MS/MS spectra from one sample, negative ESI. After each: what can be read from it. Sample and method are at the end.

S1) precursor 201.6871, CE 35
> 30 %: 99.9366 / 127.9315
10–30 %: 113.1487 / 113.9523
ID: Likely inorganic or metal-containing ion. Confidence 0.65. Observed at 0.0 min.

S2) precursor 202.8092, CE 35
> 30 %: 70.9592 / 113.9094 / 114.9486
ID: Likely inorganic or metal-containing ion. This scan alone may not settle the call. Confidence 0.62. Observed at 0.0 min.

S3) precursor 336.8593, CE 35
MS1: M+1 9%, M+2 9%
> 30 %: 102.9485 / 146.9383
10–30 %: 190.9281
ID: Likely inorganic or metal-containing ion. Confidence 0.80. Observed at 0.0 min.

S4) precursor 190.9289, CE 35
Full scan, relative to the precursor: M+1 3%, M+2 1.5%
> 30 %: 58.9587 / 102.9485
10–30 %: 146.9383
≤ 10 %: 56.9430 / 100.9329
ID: Likely inorganic or metal-containing ion. Confidence 0.80. Observed at 0.0 min.

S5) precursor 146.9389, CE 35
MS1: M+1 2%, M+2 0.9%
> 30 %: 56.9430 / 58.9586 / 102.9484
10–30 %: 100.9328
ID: Likely inorganic or metal-containing ion. Confidence 0.80. Observed at 0.0 min.

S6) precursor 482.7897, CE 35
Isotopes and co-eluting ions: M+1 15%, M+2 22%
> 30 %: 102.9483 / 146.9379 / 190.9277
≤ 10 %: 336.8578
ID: Likely inorganic or metal-containing ion. Confidence 0.80. Observed at 0.0 min.

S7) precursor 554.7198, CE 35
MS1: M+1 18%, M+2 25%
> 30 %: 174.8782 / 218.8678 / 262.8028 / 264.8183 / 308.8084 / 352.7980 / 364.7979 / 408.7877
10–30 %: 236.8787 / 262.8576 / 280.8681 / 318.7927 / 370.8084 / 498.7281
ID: Likely inorganic or metal-containing ion. Confidence 0.80. Observed at 0.1 min.

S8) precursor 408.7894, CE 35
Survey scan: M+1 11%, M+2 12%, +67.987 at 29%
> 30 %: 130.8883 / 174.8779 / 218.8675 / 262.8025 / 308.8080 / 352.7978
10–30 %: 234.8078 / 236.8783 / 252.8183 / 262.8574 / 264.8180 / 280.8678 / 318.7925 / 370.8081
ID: Likely inorganic or metal-containing ion. Confidence 0.80. Observed at 0.1 min.

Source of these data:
Organism: Homo sapiens
Instrument: Thermo Orbitrap Fusion Lumos Tribrid
Study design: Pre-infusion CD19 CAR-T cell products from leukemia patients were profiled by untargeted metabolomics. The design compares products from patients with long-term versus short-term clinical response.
Sample: method: reversed-phase negative mode; material: pre-infusion CD19 CAR-T cells; clinical group: leukemia; sample source: CAR-T cells; outcome: Short term responders
Dataset: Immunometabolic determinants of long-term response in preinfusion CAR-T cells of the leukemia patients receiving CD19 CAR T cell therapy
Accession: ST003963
